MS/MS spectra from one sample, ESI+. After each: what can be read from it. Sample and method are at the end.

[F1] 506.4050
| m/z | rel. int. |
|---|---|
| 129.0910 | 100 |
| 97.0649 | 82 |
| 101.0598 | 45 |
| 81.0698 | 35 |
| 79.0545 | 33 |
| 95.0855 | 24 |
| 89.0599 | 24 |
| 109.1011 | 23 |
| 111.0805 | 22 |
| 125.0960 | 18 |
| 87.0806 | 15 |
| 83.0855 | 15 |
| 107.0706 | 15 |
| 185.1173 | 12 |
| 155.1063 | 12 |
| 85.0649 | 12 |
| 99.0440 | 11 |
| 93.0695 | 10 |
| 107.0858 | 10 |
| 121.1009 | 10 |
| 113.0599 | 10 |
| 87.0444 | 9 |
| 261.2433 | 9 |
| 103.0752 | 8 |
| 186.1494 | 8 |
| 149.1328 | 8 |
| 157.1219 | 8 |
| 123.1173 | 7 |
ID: Best ion formula, uncertain: C27H56NO7+. Elutes at 701 s.
Annotated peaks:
79.0545 C6H7+
81.0698 C6H9+
83.0855 C6H11+
85.0649 C5H9O+
87.0444 C4H7O2+
87.0806 C5H11O+
93.0695 C7H9+
95.0855 C7H11+
97.0649 C6H9O+
99.0440 C5H7O2+
101.0598 C5H9O2+
103.0752 C5H11O2+
107.0706 C4H11O3+
107.0858 C8H11+
109.1011 C8H13+
111.0805 C7H11O+
113.0599 C6H9O2+
125.0960 C8H13O+
129.0910 C7H13O2+
149.1328 C11H17+
155.1063 C9H15O2+
157.1219 C9H17O2+
185.1173 C10H17O3+
186.1494 C10H20NO2+
261.2433 C15H33O3+

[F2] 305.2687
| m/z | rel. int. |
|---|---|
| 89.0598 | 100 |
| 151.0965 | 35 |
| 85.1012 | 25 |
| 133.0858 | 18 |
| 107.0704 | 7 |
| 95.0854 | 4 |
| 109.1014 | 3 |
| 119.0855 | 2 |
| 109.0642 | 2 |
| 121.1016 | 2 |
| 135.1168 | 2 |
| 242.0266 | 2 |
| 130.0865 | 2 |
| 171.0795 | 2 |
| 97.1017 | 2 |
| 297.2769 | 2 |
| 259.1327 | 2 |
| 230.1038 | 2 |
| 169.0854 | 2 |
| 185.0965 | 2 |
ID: [M+H]+ of C17H36O4; probably 2-[2-(2-undecoxyethoxy)ethoxy]ethanol, CCCCCCCCCCCOCCOCCOCCO or a near isomer. Likely class: Organooxygen compounds. Elutes at 701 s.
Annotated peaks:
85.1012 C6H13+
95.0854 C7H11+
107.0704 C4H11O3+
151.0965 C6H15O4+
Ranked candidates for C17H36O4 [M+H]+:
2-[2-(2-undecoxyethoxy)ethoxy]ethanol, CCCCCCCCCCCOCCOCCOCCO, p=0.71
2-[2-[2-(8-methyldecoxy)ethoxy]ethoxy]ethanol, CCC(C)CCCCCCCOCCOCCOCCO, p=0.03
something else, p=0.26

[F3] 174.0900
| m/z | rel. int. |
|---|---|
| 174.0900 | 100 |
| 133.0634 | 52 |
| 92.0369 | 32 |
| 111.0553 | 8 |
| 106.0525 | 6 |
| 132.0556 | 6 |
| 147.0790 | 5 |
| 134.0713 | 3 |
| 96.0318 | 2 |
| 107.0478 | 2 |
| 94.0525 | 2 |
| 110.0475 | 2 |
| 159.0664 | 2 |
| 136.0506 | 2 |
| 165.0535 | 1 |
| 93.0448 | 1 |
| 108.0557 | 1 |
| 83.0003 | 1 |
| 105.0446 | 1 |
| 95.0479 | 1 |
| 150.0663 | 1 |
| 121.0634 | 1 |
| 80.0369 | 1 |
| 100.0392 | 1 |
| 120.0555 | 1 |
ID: Neutral losses: HCN to 147.0790. By mass alone: 134.0713 C7H8N3+, 132.0556 C7H6N3+. Elutes at 702 s.

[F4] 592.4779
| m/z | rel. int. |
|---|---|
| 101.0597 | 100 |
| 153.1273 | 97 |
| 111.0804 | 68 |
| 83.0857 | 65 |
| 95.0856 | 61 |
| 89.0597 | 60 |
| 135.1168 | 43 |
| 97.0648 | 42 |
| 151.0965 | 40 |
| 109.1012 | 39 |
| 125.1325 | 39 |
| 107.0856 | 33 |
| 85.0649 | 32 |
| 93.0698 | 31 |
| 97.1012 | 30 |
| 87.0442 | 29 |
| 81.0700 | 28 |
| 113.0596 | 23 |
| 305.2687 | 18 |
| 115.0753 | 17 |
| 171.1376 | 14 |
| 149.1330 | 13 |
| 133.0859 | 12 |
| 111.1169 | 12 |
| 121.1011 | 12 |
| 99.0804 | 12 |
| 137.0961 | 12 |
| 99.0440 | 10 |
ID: Ion C32H66NO8+, likely [M+NH4]+ of C32H62O8; structure open. Elutes at 703 s.
Annotated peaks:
81.0700 C6H9+
83.0857 C6H11+
85.0649 C5H9O+
87.0442 C4H7O2+
93.0698 C7H9+
95.0856 C7H11+
97.0648 C6H9O+
97.1012 C7H13+
99.0440 C5H7O2+
99.0804 C6H11O+
101.0597 C5H9O2+
107.0856 C8H11+
109.1012 C8H13+
111.0804 C7H11O+
111.1169 C8H15+
113.0596 C6H9O2+
115.0753 C6H11O2+
125.1325 C9H17+
135.1168 C10H15+
149.1330 C11H17+
151.0965 C6H15O4+
153.1273 C10H17O+
171.1376 C10H19O2+
305.2687 C17H37O4+

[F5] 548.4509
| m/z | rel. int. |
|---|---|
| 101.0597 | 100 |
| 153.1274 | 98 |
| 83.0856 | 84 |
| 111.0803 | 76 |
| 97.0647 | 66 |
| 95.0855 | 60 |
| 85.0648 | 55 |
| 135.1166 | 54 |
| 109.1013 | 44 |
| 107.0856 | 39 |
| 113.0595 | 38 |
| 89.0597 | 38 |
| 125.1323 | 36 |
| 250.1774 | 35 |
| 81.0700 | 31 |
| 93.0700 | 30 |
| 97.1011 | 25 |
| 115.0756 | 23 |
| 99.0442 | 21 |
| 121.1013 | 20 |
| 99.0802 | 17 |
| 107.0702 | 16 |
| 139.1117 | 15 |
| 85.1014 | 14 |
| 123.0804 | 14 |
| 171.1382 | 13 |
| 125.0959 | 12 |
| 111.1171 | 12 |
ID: Ion C30H62NO7+, likely [M+NH4]+ of C30H58O7; structure open. Elutes at 707 s.
Annotated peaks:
81.0700 C6H9+
83.0856 C6H11+
85.0648 C5H9O+
85.1014 C6H13+
93.0700 C7H9+
95.0855 C7H11+
97.0647 C6H9O+
97.1011 C7H13+
99.0442 C5H7O2+
99.0802 C6H11O+
101.0597 C5H9O2+
107.0702 C4H11O3+
107.0856 C8H11+
109.1013 C8H13+
111.0803 C7H11O+
111.1171 C8H15+
113.0595 C6H9O2+
115.0756 C6H11O2+
125.0959 C8H13O+
125.1323 C9H17+
135.1166 C10H15+
139.1117 C9H15O+
153.1274 C10H17O+
171.1382 C10H19O2+

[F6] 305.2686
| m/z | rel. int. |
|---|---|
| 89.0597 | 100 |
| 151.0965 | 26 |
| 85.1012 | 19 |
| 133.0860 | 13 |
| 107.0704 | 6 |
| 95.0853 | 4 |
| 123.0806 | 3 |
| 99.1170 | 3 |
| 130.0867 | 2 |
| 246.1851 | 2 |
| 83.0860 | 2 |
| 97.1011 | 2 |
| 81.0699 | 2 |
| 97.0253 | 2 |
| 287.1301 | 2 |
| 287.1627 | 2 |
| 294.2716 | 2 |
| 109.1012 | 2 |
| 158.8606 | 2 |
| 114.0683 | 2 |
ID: [M+H]+ of C17H36O4; probably 2-[2-(2-undecoxyethoxy)ethoxy]ethanol, CCCCCCCCCCCOCCOCCOCCO or a near isomer. Likely class: Organooxygen compounds. Elutes at 707 s.
Annotated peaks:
85.1012 C6H13+
107.0704 C4H11O3+
151.0965 C6H15O4+
Ranked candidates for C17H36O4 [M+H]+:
2-[2-(2-undecoxyethoxy)ethoxy]ethanol, CCCCCCCCCCCOCCOCCOCCO, p=0.71
2-[2-[2-(8-methyldecoxy)ethoxy]ethoxy]ethanol, CCC(C)CCCCCCCOCCOCCOCCO, p=0.03
something else, p=0.26

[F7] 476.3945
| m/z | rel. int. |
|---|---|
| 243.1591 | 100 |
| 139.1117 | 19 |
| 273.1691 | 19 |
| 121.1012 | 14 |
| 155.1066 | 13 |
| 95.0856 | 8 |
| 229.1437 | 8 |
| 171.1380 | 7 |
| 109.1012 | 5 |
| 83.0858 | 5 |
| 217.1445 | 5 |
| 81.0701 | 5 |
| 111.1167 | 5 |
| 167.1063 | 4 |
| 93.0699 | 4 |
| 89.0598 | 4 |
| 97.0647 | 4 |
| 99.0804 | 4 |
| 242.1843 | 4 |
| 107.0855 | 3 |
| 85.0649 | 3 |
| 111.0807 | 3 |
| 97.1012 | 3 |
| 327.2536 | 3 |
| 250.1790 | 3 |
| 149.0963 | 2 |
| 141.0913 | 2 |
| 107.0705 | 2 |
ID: Best ion formula, uncertain: C26H54NO6+. This ion alone may not settle the call. Elutes at 707 s.
Annotated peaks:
81.0701 C6H9+
83.0858 C6H11+
93.0699 C7H9+
95.0856 C7H11+
109.1012 C8H13+
111.1167 C8H15+
139.1117 C9H15O+
155.1066 C9H15O2+
167.1063 C10H15O2+
171.1380 C10H19O2+
229.1437 C12H21O4+
243.1591 C13H23O4+

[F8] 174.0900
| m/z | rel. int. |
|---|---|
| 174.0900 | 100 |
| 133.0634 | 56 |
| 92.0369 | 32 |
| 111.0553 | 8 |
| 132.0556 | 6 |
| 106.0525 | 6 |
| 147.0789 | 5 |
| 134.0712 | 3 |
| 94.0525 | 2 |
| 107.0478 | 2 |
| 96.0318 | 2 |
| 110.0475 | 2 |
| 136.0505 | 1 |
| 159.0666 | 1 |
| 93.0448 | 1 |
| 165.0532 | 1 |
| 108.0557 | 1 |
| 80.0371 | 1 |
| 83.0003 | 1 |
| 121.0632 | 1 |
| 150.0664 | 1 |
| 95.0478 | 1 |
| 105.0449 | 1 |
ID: By mass alone: 132.0556 C7H6N3+. Elutes at 708 s.

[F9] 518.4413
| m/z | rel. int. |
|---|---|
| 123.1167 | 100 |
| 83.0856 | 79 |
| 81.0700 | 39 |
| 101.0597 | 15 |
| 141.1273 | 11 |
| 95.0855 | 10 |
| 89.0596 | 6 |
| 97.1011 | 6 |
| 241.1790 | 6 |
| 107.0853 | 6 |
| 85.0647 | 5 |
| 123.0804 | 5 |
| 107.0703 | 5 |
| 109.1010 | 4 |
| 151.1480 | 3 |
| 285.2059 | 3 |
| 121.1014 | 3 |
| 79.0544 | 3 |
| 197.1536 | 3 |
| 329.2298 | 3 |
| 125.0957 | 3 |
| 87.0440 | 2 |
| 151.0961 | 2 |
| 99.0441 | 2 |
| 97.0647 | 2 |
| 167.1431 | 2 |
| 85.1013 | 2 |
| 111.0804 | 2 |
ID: Ion C29H60NO6+, likely [M+NH4]+ of C29H56O6; structure open. This scan alone may not settle the call. Elutes at 713 s.
Annotated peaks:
81.0700 C6H9+
83.0856 C6H11+
85.0647 C5H9O+
95.0855 C7H11+
97.1011 C7H13+
101.0597 C5H9O2+
107.0703 C4H11O3+
107.0853 C8H11+
141.1273 C9H17O+
241.1790 C14H25O3+

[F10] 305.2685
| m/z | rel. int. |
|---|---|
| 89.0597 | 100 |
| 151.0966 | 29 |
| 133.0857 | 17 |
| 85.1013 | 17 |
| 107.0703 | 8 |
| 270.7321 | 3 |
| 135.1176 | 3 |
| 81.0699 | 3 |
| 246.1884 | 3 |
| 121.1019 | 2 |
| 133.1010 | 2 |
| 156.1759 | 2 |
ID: [M+H]+ of C17H36O4; probably 2-[2-(2-undecoxyethoxy)ethoxy]ethanol, CCCCCCCCCCCOCCOCCOCCO or a near isomer. Likely class: Organooxygen compounds. Elutes at 713 s.
Annotated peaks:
85.1013 C6H13+
107.0703 C4H11O3+
151.0966 C6H15O4+
Ranked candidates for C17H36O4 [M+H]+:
2-[2-(2-undecoxyethoxy)ethoxy]ethanol, CCCCCCCCCCCOCCOCCOCCO, p=0.71
2-[2-[2-(8-methyldecoxy)ethoxy]ethoxy]ethanol, CCC(C)CCCCCCCOCCOCCOCCO, p=0.03
something else, p=0.26

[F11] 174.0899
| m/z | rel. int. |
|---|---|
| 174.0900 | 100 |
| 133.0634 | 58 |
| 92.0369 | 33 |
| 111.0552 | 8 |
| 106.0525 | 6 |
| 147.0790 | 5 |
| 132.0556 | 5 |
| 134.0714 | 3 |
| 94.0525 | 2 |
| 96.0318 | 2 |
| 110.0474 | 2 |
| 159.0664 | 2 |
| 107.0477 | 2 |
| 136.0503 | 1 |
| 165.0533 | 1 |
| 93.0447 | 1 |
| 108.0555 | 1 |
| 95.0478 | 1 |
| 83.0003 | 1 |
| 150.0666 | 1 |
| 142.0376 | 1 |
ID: By mass alone: 132.0556 C7H6N3+. Elutes at 714 s.

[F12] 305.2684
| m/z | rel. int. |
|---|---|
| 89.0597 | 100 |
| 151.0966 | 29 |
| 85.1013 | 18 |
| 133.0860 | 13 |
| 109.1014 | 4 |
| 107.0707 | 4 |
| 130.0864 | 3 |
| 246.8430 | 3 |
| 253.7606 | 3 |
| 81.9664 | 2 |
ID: [M+H]+ of C17H36O4; probably 2-[2-(2-undecoxyethoxy)ethoxy]ethanol, CCCCCCCCCCCOCCOCCOCCO or a near isomer. Likely class: Organooxygen compounds. Elutes at 719 s.
Annotated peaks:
85.1013 C6H13+
151.0966 C6H15O4+
Ranked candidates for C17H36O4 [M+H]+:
2-[2-(2-undecoxyethoxy)ethoxy]ethanol, CCCCCCCCCCCOCCOCCOCCO, p=0.71
2-[2-[2-(8-methyldecoxy)ethoxy]ethoxy]ethanol, CCC(C)CCCCCCCOCCOCCOCCO, p=0.03
something else, p=0.26

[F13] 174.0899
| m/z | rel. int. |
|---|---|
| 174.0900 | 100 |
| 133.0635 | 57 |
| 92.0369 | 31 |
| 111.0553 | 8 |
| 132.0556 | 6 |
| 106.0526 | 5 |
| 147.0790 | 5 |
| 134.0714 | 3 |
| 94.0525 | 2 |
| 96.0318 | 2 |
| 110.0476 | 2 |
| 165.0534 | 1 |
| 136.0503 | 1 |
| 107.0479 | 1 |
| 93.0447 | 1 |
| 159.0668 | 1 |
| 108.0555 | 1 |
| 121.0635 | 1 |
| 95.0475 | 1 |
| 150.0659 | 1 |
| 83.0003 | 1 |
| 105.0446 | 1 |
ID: By mass alone: 132.0556 C7H6N3+. Elutes at 720 s.

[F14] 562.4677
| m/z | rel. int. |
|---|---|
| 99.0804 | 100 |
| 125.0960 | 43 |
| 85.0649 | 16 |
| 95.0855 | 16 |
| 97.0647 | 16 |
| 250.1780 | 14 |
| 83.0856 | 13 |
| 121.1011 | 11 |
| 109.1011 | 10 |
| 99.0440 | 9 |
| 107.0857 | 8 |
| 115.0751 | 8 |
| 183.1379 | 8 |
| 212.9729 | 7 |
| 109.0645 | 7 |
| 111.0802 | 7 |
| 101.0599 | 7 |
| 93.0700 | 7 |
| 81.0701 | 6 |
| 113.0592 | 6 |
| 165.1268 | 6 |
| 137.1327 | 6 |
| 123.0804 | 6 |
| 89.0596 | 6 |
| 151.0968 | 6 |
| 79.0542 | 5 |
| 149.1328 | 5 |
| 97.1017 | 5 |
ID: Tentative formulas, best first: C31H64NO7+ 0.89. The first would be C31H60O7 as [M+NH4]+. Assuming C31H64NO7+: fragment formulas: 183.1379 C11H19O2+, 165.1268 C11H17O+, 151.0968 C6H15O4+, 149.1328 C11H17+, 137.1327 C10H17+, 125.0960 C8H13O+, 115.0751 C6H11O2+, 113.0592 C6H9O2+, 111.0802 C7H11O+, 109.1011 C8H13+, 109.0645 C7H9O+, 107.0857 C8H11+, 101.0599 C5H9O2+, 99.0804 C6H11O+, 99.0440 C5H7O2+, 97.1017 C7H13+, 97.0647 C6H9O+, 95.0855 C7H11+, 93.0700 C7H9+, 85.0649 C5H9O+, 83.0856 C6H11+, 81.0701 C6H9+, 79.0542 C6H7+. Elutes at 723 s.

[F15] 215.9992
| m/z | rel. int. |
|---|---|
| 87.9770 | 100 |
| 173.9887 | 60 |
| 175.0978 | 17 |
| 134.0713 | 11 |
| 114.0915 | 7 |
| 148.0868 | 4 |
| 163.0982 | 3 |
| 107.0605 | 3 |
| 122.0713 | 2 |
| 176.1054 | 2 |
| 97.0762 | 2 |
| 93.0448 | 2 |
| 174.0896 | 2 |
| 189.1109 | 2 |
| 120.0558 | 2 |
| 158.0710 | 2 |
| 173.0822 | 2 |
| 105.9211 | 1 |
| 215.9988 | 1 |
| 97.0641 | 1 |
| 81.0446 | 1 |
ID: Neutral losses: C2H2O to 173.9887. Elutes at 724 s.

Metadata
Source given for the study: environmental samples
Mass spectrometer: Q Exactive
Study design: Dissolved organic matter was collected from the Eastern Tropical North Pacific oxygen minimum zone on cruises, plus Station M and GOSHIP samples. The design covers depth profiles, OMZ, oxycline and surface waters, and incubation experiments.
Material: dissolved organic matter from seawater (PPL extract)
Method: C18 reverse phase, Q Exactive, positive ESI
Extract: solid phase extraction (PPL), methanol
Data set: Lab ETNP 2017 and 2018
